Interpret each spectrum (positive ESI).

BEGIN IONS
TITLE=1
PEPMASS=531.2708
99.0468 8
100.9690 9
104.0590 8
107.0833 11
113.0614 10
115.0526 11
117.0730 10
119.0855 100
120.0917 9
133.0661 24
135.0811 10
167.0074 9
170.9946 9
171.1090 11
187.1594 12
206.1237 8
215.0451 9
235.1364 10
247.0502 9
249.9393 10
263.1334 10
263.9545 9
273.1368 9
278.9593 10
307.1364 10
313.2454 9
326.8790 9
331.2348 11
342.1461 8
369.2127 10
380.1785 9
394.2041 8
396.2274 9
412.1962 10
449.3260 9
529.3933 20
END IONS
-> Tentative composition C24H45NaO9P+. This ion alone may not settle the call. RT = 9.1 min.
Annotated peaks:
m/z 119.0855 C9H11+
m/z 133.0661 C9H9O+
m/z 135.0811 C9H11O+
m/z 167.0074 C2H9NaO5P+
m/z 331.2348 C16H37NaO3P+

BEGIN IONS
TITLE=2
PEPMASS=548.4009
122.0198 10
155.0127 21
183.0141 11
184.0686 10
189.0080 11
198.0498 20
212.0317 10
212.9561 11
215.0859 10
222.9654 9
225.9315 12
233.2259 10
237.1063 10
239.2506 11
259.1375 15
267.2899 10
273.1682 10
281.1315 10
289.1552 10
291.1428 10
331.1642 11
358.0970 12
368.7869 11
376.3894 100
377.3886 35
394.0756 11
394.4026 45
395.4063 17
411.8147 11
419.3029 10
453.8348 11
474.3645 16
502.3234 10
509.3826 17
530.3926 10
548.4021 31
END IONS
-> Tentative composition C29H59NO6P+. A better scan would help confirm this. RT = 9.0 min

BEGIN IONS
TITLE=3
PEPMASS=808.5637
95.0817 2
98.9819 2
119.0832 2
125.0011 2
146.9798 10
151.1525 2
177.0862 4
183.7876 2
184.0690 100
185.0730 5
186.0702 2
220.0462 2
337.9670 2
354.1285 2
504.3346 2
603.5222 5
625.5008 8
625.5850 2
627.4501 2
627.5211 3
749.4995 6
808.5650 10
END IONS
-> Tentative composition C42H83NO11P+. A better scan would help confirm this. RT = 9.6 min

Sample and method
Species: Homo sapiens
Acquired on: maXis
Study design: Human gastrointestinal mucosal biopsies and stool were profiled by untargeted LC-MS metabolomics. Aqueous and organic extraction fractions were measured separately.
Sample: material: gastrointestinal mucosal biopsy or stool; method: organic extract, maXis
Data set: Human dataset
Keywords: Human, Gastrointestinal tract
